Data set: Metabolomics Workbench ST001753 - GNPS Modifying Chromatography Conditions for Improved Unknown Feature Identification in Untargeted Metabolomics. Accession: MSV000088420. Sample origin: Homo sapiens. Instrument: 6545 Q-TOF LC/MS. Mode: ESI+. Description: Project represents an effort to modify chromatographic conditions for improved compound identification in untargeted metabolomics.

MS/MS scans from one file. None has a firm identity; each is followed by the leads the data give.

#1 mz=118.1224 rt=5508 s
44.0500(0.181) = C2H6N+ (loss of C4H10O)
45.0340(0.079) = C2H5O+ (loss of C4H11N)
58.0656(0.541) = C3H8N+ (loss of C3H8O)
59.0734(1.000)
72.0808(0.151) = C4H10N+ (loss of C2H6O)
74.0967(0.059) = C4H12N+ (loss of C2H4O)
100.1111(0.097) = C6H14N+ (loss of H2O)
118.1224(0.087) = C6H16NO+ precursor
[M+H]+ of C6H15NO, probably N,N-Diethylethanolamine, CCN(CC)CCO.
Structure candidates for C6H15NO [M+H]+, most likely first: N,N-Diethylethanolamine, CCN(CC)CCO, p=0.80; none of these, p=0.20

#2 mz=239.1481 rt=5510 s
45.0340(1.000) = C2H5O+
67.0549(0.080) = C5H7+
84.9610(0.203)
89.0593(0.602) = C4H9O2+
92.9490(0.165)
133.0632(0.043)
133.0832(0.029)
133.1000(0.164)
169.0544(0.100)
Ion formula probably C10H23O6+. The call may need more than this one scan.
Structure candidates for C10H22O6 [M+H]+, most likely first: pentaethylene glycol, OCCOCCOCCOCCOCCO, p=0.47; none of these, p=0.53

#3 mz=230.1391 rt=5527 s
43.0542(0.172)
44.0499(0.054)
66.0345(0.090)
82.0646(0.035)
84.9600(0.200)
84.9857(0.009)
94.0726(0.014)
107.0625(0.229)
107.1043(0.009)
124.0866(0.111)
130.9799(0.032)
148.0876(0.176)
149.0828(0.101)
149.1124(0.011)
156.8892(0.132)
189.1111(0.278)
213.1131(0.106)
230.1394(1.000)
Ion formula probably C12H16N5+. The call may need more than this one scan.
